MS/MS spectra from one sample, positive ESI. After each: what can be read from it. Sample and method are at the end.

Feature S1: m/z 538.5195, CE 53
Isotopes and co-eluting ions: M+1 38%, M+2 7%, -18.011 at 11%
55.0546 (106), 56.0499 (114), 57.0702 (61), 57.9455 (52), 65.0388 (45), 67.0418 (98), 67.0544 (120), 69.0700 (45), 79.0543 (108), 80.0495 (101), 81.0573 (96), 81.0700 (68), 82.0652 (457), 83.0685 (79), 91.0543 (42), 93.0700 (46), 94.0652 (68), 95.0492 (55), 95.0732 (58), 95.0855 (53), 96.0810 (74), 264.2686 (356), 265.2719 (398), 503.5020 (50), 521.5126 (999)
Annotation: Composition C34H68NO3+; not identified further. Observed at 56 s.

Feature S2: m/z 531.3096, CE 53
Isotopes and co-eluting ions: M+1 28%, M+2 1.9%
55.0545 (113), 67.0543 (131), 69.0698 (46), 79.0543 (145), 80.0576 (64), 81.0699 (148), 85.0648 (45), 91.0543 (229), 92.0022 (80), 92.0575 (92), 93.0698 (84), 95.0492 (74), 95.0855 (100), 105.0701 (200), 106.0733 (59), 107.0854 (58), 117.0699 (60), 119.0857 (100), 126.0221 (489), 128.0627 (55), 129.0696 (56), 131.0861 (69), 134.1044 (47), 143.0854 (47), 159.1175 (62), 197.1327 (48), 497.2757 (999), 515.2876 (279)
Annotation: By mass alone: 131.0861 C10H11+, 129.0696 C10H9+, 119.0857 C9H11+, 117.0699 C9H9+, 107.0854 C8H11+, 105.0701 C8H9+, 95.0855 C7H11+, 95.0492 C6H7O+, 93.0698 C7H9+, 91.0543 C7H7+, 81.0699 C6H9+, 79.0543 C6H7+, 67.0543 C5H7+, 55.0545 C4H7+. Possible markers: 91.0543 (benzyl or tropylium). Observed at 66 s.

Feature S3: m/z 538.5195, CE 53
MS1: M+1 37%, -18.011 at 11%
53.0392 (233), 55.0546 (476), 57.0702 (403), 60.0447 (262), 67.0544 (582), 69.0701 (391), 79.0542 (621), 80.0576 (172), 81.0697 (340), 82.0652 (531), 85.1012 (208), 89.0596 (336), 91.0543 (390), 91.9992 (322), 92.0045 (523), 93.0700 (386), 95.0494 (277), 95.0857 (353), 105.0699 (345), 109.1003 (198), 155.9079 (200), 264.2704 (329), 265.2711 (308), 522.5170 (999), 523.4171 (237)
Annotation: Tentative composition C34H68NO3+. Observed at 59 s.
Annotated peaks: 53.0392 = C4H5+; 55.0546 = C4H7+; 57.0702 = C4H9+; 60.0447 = C2H6NO+; 67.0544 = C5H7+; 69.0701 = C5H9+; 79.0542 = C6H7+; 81.0697 = C6H9+; 82.0652 = C5H8N+; 85.1012 = C6H13+; 91.0543 = C7H7+; 93.0700 = C7H9+; 95.0494 = C6H7O+; 95.0857 = C7H11+; 105.0699 = C8H9+; 109.1003 = C8H13+

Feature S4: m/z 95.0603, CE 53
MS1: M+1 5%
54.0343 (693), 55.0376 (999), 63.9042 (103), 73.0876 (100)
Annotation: Tentative composition C5H7N2+. Much of the strong signal is not assigned to this ion. Observed at 7 s.

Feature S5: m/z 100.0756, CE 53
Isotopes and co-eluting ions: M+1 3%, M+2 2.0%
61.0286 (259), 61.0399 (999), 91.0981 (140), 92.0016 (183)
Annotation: Tentative composition C5H10NO+. Much of the strong signal is not assigned to this ion. Observed at 10 s.

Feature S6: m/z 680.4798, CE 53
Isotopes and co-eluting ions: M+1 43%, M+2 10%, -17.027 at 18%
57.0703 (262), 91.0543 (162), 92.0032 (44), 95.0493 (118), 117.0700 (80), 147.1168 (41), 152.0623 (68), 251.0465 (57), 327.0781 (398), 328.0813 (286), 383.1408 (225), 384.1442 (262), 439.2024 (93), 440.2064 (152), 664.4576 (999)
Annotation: Tentative composition C42H67NO4P+. Observed at 53 s.

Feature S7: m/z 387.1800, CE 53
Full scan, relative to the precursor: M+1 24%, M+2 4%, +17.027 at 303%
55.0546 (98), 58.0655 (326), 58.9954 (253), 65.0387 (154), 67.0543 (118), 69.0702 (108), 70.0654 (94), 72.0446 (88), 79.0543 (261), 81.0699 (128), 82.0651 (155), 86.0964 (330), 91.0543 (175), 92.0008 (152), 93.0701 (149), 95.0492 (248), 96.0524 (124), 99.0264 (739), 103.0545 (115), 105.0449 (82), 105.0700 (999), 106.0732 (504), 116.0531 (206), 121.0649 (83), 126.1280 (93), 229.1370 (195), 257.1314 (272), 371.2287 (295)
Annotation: By mass alone: 126.1280 C8H16N+, 121.0649 C8H9O+, 105.0700 C8H9+, 105.0449 C6H5N2+, 103.0545 C8H7+, 95.0492 C6H7O+, 93.0701 C7H9+, 91.0543 C7H7+, 86.0964 C5H12N+, 82.0651 C5H8N+, 81.0699 C6H9+, 79.0543 C6H7+, 72.0446 C3H6NO+, 70.0654 C4H8N+, 69.0702 C5H9+, 67.0543 C5H7+, 65.0387 C5H5+, 58.0655 C3H8N+, 55.0546 C4H7+. Possible markers: 91.0543 (benzyl or tropylium), 86.0964 (leucine or isoleucine immonium). Observed at 60 s.

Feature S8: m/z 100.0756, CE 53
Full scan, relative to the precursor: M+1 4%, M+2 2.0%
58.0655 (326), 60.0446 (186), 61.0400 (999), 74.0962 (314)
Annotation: C5H10NO+; most likely C5H9NO as [M+H]+. No structure assigned. Much of the strong signal is not assigned to this ion. Observed at 33 s.

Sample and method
Acquired on: Thermo Q Exactive Orbitrap
Run type: pooled QC
Sample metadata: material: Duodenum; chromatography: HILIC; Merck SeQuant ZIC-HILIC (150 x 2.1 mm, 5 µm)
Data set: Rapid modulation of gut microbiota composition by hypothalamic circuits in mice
